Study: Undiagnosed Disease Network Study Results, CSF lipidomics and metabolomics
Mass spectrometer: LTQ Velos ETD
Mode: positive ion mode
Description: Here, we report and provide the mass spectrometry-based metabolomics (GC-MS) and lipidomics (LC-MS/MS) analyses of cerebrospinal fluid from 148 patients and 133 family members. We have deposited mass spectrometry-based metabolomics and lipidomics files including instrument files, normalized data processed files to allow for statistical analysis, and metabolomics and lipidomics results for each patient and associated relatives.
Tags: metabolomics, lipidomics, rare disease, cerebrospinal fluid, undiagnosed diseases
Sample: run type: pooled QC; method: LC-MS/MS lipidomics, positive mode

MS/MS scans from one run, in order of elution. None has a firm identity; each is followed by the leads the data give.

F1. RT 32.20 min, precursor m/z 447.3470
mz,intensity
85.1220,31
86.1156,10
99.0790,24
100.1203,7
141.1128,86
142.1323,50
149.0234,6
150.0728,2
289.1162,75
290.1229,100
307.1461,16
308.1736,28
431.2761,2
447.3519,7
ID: Ion formula probably C28H47O4+. A better scan would help confirm this. Much of the strong signal is not assigned to this ion.

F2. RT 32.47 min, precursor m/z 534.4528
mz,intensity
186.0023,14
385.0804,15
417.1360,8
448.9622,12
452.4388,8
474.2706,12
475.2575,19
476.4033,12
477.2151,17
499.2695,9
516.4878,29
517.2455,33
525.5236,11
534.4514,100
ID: Ion formula probably C33H60NO4+. A better scan would help confirm this. Much of the strong signal is not assigned to this ion.

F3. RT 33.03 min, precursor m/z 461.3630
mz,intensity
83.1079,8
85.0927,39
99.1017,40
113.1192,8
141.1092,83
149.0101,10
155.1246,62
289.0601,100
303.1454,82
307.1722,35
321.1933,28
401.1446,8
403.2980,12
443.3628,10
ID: Ion formula probably C29H49O4+. Another ion of the same compound would help confirm this. Much of the strong signal is not assigned to this ion.

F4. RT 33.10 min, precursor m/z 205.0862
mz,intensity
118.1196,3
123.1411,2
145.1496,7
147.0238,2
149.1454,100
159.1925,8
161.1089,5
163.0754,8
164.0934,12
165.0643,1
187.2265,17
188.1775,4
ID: The ion is C12H13O3+. A better scan would help confirm this. Much of the strong signal is not assigned to this ion.

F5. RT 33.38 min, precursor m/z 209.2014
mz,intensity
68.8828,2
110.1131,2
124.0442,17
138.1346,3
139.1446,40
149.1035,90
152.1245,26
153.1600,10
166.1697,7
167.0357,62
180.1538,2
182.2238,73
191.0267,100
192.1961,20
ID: Ion formula probably C13H25N2+. A better scan would help confirm this. Much of the strong signal is not assigned to this ion.

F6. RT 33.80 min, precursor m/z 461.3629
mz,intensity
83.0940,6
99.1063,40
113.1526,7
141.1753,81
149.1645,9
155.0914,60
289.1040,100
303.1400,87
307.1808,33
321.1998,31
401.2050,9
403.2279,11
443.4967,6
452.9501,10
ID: Ion formula probably C29H49O4+. Another ion of the same compound would help confirm this. Much of the strong signal is not assigned to this ion.

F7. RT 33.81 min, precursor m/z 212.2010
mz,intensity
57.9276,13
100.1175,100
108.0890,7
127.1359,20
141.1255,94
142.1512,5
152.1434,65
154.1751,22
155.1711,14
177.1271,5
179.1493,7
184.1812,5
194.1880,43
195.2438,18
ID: Likely formula C13H25NO ([M+H]+, ion C13H26NO+). Much of the strong signal is not assigned to this ion.

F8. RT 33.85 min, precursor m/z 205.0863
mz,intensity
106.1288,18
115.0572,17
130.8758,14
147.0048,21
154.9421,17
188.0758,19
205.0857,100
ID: The ion is C12H13O3+. A better scan would help confirm this.

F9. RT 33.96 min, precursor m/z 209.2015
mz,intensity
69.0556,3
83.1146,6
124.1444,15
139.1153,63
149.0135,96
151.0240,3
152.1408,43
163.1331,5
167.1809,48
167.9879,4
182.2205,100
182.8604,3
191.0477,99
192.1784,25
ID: Reads as siloxane background ion. A better scan would help confirm this. Confidence 0.93.
